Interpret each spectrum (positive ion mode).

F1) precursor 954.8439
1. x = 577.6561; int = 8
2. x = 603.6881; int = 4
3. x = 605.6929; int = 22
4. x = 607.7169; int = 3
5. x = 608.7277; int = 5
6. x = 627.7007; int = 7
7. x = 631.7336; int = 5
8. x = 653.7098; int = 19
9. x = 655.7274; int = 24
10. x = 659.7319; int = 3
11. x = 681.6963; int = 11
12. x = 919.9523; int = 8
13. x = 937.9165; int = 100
Ion formula probably C61H112NO6+. Some main peaks are unassigned, so the spectrum may be mixed. tR 71.3 min.

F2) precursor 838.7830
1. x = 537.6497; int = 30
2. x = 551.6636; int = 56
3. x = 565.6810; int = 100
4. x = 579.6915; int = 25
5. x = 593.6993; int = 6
Ion formula probably C52H104NO6+. tR 71.3 min.

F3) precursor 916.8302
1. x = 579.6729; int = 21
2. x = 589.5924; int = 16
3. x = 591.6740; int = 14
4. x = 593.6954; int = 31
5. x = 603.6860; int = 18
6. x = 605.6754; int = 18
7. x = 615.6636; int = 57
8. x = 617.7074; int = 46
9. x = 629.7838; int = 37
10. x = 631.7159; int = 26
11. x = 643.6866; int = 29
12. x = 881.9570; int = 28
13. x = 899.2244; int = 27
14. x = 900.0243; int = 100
Ion formula probably C58H110NO6+. tR 71.5 min.

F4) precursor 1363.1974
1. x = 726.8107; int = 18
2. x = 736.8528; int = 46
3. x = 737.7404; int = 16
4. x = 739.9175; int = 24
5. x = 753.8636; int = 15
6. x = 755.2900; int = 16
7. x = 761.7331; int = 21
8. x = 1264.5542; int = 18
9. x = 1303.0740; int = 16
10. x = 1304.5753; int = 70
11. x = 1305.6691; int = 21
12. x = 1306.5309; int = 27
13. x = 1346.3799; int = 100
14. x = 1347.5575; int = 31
Ion formula probably C94H156NO4+. This ion alone may not settle the call. Some main peaks are unassigned, so the spectrum may be mixed. tR 71.5 min.

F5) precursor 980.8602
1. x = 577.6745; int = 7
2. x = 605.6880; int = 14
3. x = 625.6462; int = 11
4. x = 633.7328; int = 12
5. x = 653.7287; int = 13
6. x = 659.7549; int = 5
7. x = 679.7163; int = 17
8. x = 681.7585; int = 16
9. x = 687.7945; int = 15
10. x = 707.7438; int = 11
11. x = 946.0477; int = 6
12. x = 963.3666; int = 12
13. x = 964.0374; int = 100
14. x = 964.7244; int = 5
Ion formula probably C63H114NO6+. tR 71.5 min.

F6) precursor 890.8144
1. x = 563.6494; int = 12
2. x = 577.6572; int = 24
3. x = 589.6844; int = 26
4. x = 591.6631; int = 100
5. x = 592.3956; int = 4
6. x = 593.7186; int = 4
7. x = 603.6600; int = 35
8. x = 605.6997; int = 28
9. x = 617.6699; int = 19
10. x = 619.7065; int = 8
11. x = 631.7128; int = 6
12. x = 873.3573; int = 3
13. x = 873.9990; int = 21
Ion formula probably C56H108NO6+. This scan alone may not settle the call. tR 71.3 min.

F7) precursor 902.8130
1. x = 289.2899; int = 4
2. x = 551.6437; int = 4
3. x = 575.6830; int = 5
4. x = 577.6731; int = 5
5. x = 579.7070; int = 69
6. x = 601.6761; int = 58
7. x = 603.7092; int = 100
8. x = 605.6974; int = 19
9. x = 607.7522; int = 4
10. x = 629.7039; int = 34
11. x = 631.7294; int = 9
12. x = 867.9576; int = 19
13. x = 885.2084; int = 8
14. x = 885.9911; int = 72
Ion formula probably C57H108NO6+. tR 71.4 min.

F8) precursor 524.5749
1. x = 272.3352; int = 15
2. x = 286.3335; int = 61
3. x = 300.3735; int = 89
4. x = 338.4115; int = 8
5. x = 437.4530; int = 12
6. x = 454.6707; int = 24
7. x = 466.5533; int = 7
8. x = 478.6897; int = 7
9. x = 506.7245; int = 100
Ion formula C35H74NO+; adduct and structure open. This scan alone may not settle the call. tR 71.5 min.

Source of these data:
Species: Homo sapiens
MS platform: LTQ Orbitrap Velos
Material: primary lung fibroblasts
Treatment: icMERS-CoV infection
Method: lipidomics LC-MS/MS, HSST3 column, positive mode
Time: 12 h
Data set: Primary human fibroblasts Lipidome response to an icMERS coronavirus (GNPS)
